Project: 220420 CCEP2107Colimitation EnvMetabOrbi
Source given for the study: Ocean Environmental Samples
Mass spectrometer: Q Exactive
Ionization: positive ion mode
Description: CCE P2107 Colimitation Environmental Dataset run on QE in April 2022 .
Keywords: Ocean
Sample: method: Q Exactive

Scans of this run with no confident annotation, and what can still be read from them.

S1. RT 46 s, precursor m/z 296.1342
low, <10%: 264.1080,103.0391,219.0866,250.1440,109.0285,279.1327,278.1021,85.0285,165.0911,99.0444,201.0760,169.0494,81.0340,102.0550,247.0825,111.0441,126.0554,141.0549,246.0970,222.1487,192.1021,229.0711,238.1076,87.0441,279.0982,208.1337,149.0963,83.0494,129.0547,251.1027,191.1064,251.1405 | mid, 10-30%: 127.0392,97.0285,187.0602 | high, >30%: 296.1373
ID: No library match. Formula: undetermined. Mass differences fit CH4O to 264.1080. Low-mass fragments fit 129.0547 C6H9O3+, 103.0391 C4H7O3+, 102.0550 C4H8NO2+, 99.0444 C5H7O2+, 87.0441 C4H7O2+, 85.0285 C4H5O2+, 83.0494 C5H7O+, 81.0340 C5H5O+.

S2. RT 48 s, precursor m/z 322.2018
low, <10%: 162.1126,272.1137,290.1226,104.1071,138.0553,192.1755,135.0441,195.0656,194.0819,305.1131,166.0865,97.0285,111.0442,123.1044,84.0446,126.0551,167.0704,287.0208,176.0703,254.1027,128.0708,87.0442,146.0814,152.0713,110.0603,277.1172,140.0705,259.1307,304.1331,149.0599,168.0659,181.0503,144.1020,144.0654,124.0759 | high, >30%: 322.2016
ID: Ion C18H28NO4+, likely [M+H]+ of C18H27NO4; structure open. This scan alone may not settle the call.
Peaks:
84.0446 C4H6NO+
87.0442 C4H7O2+
97.0285 C5H5O2+
104.1071 C5H14NO+
110.0603 C6H8NO+
111.0442 C6H7O2+
124.0759 C7H10NO+
126.0551 C6H8NO2+
128.0708 C6H10NO2+
135.0441 C8H7O2+
138.0553 C7H8NO2+
140.0705 C7H10NO2+
144.0654 C6H10NO3+
144.1020 C7H14NO2+
146.0814 C6H12NO3+
149.0599 C9H9O2+
152.0713 C8H10NO2+
162.1126 C7H16NO3+
166.0865 C9H12NO2+
167.0704 C9H11O3+
168.0659 C8H10NO3+
176.0703 C10H10NO2+
181.0503 C9H9O4+
192.1755 C13H22N+
194.0819 C10H12NO3+
195.0656 C10H11O4+
322.2016 C18H28NO4+ precursor

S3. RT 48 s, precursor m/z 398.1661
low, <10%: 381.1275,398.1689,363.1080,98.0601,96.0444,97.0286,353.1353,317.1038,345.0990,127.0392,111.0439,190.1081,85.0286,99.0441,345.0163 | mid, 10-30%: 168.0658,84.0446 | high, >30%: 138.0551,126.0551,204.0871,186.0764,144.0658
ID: Tentatively COC1C(O)C(CO)OC(OC2C(O)C(CO)OC(O)C2NC(C)=O)C1O or a related isomer (C15H27NO11, [M+H]+). Likely class: Organooxygen compounds.
Peaks:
84.0446 C4H6NO+
96.0444 C5H6NO+
97.0286 C5H5O2+
98.0601 C5H8NO+
111.0439 C6H7O2+
126.0551 C6H8NO2+
127.0392 C6H7O3+
138.0551 C7H8NO2+
144.0658 C6H10NO3+
168.0658 C8H10NO3+
186.0764 C8H12NO4+
190.1081 C8H16NO4+
204.0871 C8H14NO5+
398.1689 C15H28NO11+ precursor

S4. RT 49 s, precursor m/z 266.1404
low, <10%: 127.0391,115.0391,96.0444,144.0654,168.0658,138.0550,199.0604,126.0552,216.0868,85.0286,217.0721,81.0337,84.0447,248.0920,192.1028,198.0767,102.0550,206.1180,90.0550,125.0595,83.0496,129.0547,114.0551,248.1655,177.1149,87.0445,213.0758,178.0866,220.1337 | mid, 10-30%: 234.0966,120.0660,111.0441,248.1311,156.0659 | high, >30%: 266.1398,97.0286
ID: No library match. Formula: undetermined. Mass differences fit C5H8 to 198.0767. Low-mass fragments fit 168.0658 C8H10NO3+, 156.0659 C7H10NO3+, 144.0654 C6H10NO3+, 138.0550 C7H8NO2+, 129.0547 C6H9O3+, 127.0391 C6H7O3+, 126.0552 C6H8NO2+, 125.0595 C7H9O2+, 120.0660 C4H10NO3+, 115.0391 C5H7O3+, 114.0551 C5H8NO2+, 111.0441 C6H7O2+, 102.0550 C4H8NO2+, 97.0286 C5H5O2+, 96.0444 C5H6NO+, 90.0550 C3H8NO2+, 87.0445 C4H7O2+, 85.0286 C4H5O2+, 84.0447 C4H6NO+, 83.0496 C5H7O+, 81.0337 C5H5O+.

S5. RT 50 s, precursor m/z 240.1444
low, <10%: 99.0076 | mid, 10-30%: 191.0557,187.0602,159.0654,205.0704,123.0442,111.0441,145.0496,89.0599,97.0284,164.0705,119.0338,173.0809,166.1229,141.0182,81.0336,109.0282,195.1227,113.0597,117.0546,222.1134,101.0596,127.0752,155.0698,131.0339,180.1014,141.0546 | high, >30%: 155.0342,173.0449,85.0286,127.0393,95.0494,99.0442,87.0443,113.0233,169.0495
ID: Ion formula probably C9H22NO6+. This spectrum alone may not be enough to confirm it.
Peaks:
81.0336 C5H5O+
85.0286 C4H5O2+
87.0443 C4H7O2+
89.0599 C4H9O2+
95.0494 C6H7O+
97.0284 C5H5O2+
99.0076 C4H3O3+
99.0442 C5H7O2+
101.0596 C5H9O2+
109.0282 C6H5O2+
111.0441 C6H7O2+
113.0233 C5H5O3+
113.0597 C6H9O2+
117.0546 C5H9O3+
119.0338 C4H7O4+
123.0442 C7H7O2+
127.0393 C6H7O3+
127.0752 C7H11O2+
131.0339 C5H7O4+
141.0546 C7H9O3+ loss of C2H13NO3
145.0496 C6H9O4+ loss of C3H13NO2
155.0698 C8H11O3+ loss of CH11NO3
159.0654 C7H11O4+ loss of C2H11NO2
173.0809 C8H13O4+ loss of CH9NO2
195.1227 C8H19O5+ loss of CH3NO

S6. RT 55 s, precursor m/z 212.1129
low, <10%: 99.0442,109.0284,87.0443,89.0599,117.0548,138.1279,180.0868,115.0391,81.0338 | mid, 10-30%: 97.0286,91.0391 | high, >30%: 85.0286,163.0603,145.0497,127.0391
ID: Tentatively Methyl beta-galactoside, COC1OC(CO)C(O)C(O)C1O or a related isomer (C7H14O6, [M+NH4]+). Likely class: Organooxygen compounds.
Peaks:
85.0286 C4H5O2+
91.0391 C3H7O3+
97.0286 C5H5O2+
99.0442 C5H7O2+
109.0284 C6H5O2+
127.0391 C6H7O3+ loss of CH11NO3
145.0497 C6H9O4+ loss of CH9NO2
163.0603 C6H11O5+ loss of CH7NO
Ranked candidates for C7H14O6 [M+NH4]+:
Methyl beta-galactoside, COC1OC(CO)C(O)C(O)C1O: 0.51
1-(5-hydroxy-4-methoxy-1,3-dioxan-2-yl)ethane-1,2-diol, COC1OC(C(O)CO)OCC1O: 0.11
other: 0.38

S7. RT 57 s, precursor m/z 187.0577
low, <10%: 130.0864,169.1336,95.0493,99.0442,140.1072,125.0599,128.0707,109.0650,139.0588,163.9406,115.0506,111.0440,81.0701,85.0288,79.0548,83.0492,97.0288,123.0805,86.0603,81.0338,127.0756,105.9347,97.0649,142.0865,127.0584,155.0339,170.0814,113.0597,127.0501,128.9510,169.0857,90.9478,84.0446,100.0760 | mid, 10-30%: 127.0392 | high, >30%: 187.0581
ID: Ion C6H12NaO5+, likely [M+Na]+ of C6H12O5; structure open.

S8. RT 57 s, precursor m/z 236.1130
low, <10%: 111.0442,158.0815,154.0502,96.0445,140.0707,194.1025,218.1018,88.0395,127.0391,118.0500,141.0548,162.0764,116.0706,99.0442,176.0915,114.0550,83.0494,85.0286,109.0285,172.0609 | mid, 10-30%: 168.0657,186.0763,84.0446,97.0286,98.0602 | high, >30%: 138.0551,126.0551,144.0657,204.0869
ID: Likely Methyl 2-acetamido-2-deoxy-glucopyranoside, COC1OC(CO)C(O)C(O)C1NC(C)=O or a close isomer (C9H17NO6, [M+H]+). Likely class: Organooxygen compounds.
Peaks:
84.0446 C4H6NO+
88.0395 C3H6NO2+
96.0445 C5H6NO+
97.0286 C5H5O2+
98.0602 C5H8NO+
99.0442 C5H7O2+
111.0442 C6H7O2+
114.0550 C5H8NO2+
116.0706 C5H10NO2+
118.0500 C4H8NO3+
126.0551 C6H8NO2+
127.0391 C6H7O3+
138.0551 C7H8NO2+ loss of C2H10O4
140.0707 C7H10NO2+ loss of C2H8O4
141.0548 C7H9O3+ loss of C2H9NO3
144.0657 C6H10NO3+ loss of C3H8O3
154.0502 C7H8NO3+ loss of C2H10O3
158.0815 C7H12NO3+ loss of C2H6O3
162.0764 C6H12NO4+ loss of C3H6O2
168.0657 C8H10NO3+ loss of CH8O3
176.0915 C7H14NO4+ loss of C2H4O2
186.0763 C8H12NO4+ loss of CH6O2
194.1025 C7H16NO5+ loss of C2H2O
204.0869 C8H14NO5+ loss of CH4O
218.1018 C9H16NO5+ loss of H2O
